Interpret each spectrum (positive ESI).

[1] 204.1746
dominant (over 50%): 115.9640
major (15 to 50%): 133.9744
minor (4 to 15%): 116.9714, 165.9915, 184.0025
Ion formula probably C14H22N+. A better scan would help confirm this. Much of the strong signal is not assigned to this ion. Retention time: 10.1 min.

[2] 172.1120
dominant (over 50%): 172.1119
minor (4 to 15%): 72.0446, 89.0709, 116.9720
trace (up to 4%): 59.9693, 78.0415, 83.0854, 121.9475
No formula scored well. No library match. Retention time: 10.1 min.

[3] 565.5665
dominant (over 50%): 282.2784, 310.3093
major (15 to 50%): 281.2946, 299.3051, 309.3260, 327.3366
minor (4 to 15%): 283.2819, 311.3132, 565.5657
[M+H]+ of C36H72N2O2; probably N-[2-(hexadecanoylamino)ethyl]octadecanamide, CCCCCCCCCCCCCCCCCC(=O)NCCNC(=O)CCCCCCCCCCCCCCC or a near isomer. Estimated probability 0.73. Retention time: 10.1 min.
Peak assignments: m/z 281.2946 C18H37N2+; m/z 282.2784 C18H36NO+; m/z 299.3051 C18H39N2O+; m/z 309.3260 C20H41N2+; m/z 310.3093 C20H40NO+; m/z 327.3366 C20H43N2O+; m/z 565.5657 C36H73N2O2+ precursor
Structure candidates for C36H72N2O2 [M+H]+, most likely first: N-[2-(hexadecanoylamino)ethyl]octadecanamide, CCCCCCCCCCCCCCCCCC(=O)NCCNC(=O)CCCCCCCCCCCCCCC 0.73; other 0.27

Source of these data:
Instrument: Q Exactive
Method: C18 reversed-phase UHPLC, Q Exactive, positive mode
Run type: blank
Dataset: SEED - Rat Cecum
